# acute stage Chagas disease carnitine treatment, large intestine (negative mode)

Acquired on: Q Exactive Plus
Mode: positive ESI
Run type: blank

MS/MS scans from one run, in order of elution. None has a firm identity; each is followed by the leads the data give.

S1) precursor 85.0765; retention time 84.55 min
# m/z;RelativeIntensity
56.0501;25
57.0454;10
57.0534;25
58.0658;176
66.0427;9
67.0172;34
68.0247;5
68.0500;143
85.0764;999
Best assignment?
Mass differences fit NH3 to 68.0500, HCN to 58.0658.

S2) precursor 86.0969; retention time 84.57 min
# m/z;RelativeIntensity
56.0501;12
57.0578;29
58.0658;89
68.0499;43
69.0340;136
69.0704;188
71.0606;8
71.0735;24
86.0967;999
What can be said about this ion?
Mass differences fit NH3 to 69.0704, C2H4 to 58.0658.

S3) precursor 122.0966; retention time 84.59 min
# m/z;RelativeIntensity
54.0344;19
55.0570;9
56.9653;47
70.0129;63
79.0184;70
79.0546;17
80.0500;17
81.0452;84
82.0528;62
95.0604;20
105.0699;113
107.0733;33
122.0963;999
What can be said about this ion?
C8H12N+; most likely C8H11N as [M+H]+. No structure assigned.

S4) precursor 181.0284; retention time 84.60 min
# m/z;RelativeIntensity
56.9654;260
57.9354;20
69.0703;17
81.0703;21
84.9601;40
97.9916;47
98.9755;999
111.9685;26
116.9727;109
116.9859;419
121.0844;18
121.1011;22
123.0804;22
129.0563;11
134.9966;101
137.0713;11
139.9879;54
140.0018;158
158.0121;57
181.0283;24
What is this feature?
Reads as inorganic or metal-containing ion.

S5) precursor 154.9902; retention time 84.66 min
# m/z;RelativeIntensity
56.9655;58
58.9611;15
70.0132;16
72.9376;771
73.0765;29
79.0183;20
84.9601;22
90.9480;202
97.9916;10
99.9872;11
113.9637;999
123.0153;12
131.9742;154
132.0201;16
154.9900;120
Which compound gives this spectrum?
Reads as inorganic or metal-containing ion.

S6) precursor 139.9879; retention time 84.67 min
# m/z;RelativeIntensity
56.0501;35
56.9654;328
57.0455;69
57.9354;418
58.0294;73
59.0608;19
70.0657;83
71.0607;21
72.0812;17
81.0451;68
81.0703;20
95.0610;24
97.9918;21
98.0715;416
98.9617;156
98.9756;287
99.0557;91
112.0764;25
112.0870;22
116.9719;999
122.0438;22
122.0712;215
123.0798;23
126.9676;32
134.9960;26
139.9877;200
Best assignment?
Unknown.

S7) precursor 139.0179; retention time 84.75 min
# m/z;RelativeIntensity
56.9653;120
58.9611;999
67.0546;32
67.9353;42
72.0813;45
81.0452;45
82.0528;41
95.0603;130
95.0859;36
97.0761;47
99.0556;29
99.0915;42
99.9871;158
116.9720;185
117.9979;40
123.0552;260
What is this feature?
Not annotated.

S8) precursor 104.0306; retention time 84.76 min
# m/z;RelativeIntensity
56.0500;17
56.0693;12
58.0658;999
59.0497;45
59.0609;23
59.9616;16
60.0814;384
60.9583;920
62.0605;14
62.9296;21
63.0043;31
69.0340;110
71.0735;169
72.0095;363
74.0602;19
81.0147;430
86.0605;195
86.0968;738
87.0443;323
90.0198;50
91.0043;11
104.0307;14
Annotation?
No annotation.
